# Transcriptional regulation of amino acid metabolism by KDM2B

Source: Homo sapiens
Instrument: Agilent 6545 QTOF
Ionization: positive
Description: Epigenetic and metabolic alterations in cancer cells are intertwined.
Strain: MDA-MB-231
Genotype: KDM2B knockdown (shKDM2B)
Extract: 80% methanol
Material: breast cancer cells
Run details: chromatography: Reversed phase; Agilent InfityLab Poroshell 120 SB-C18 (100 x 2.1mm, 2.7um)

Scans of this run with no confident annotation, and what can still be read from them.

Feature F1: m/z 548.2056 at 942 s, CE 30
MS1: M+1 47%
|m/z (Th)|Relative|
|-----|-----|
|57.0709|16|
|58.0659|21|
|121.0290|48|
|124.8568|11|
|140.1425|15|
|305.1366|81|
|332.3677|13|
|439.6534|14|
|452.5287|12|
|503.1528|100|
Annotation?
Fragments with one fitting formula: 58.0659 C3H8N+. Tentative formulas, best first: C22H34N3O13+ 0.09. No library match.

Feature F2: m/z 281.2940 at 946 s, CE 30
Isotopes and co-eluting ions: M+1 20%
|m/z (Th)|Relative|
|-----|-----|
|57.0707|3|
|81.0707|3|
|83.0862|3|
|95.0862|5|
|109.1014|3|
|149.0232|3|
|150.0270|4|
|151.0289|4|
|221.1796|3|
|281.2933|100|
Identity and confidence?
Fragments with one fitting formula: 109.1014 C8H13+, 95.0862 C7H11+, 83.0862 C6H11+, 81.0707 C6H9+, 57.0707 C4H9+. Formula: undetermined. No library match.

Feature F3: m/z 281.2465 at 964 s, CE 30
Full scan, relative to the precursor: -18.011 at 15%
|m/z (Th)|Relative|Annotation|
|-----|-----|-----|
|57.0709|66|C4H9+|
|69.0706|99|C5H9+|
|81.0706|66|C6H9+|
|83.0862|73|C6H11+|
|95.0861|94|C7H11+|
|97.1017|58|C7H13+|
|109.1013|83|C8H13+|
|123.1165|54|C9H15+|
|133.1011|46|C10H13+|
|220.1779|100||
Best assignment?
Ion formula C18H33O2+; adduct and structure open. Class: Fatty Acyls. Confidence 1.00.

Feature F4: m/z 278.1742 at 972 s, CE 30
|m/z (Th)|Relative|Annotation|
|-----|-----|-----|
|57.0709|50|C4H9+|
|123.0442|5|C7H7O2+|
|149.0231|28|C8H5O3+|
|163.1130|7|C11H15O+|
|166.0501|28|C8H8NO3+|
|179.1059|27||
|219.1745|69|C15H23O+ (loss of CHNO2)|
|222.1119|100||
|235.1689|12||
|278.1732|23|precursor|
Best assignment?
Tentative composition C16H24NO3+. Confidence 0.59.

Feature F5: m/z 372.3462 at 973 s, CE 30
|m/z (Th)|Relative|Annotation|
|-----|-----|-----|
|57.0709|14|C4H9+|
|71.0862|13|C5H11+|
|73.0478|9||
|91.0584|11||
|111.0444|11|C6H7O2+|
|268.2639|68|C17H34NO+|
|269.2671|31||
|283.2631|100|C18H35O2+ (loss of C4H11NO)|
|284.2651|11||
|372.3481|19|precursor|
Annotation?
Tentative composition C22H46NO3+. Confidence 0.77.

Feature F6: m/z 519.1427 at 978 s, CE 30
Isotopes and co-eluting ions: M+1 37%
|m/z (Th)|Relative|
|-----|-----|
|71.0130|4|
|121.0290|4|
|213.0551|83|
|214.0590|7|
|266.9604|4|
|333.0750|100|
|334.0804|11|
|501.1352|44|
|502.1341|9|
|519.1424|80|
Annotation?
Mass differences fit H2O to 501.1352. Tentative formulas, best first: C24H27N2O9S+ 0.12. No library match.

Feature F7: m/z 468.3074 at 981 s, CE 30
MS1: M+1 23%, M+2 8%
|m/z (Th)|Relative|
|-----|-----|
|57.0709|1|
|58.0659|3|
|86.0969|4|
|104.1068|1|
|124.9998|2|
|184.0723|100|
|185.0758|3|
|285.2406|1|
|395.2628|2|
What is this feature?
Tentative composition C22H47NO7P+. The call may need more than this one scan.

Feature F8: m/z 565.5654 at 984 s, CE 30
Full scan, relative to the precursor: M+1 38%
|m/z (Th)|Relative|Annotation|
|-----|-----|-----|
|71.0863|5|C5H11+|
|120.9962|27||
|281.2938|19||
|282.2799|100|C18H36NO+|
|283.2815|7||
|299.3055|18|C18H39N2O+|
|309.3241|20||
|310.3115|97|C20H40NO+|
|311.3156|9||
|327.3396|19||
What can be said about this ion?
[M+H]+ of C36H72N2O2; probably N-[2-(hexadecanoylamino)ethyl]octadecanamide, CCCCCCCCCCCCCCCCCC(=O)NCCNC(=O)CCCCCCCCCCCCCCC or a near isomer. Confidence 0.72.
Possible structures for C36H72N2O2 [M+H]+ (probability): N-[2-(hexadecanoylamino)ethyl]octadecanamide, CCCCCCCCCCCCCCCCCC(=O)NCCNC(=O)CCCCCCCCCCCCCCC 0.72; none of these 0.28
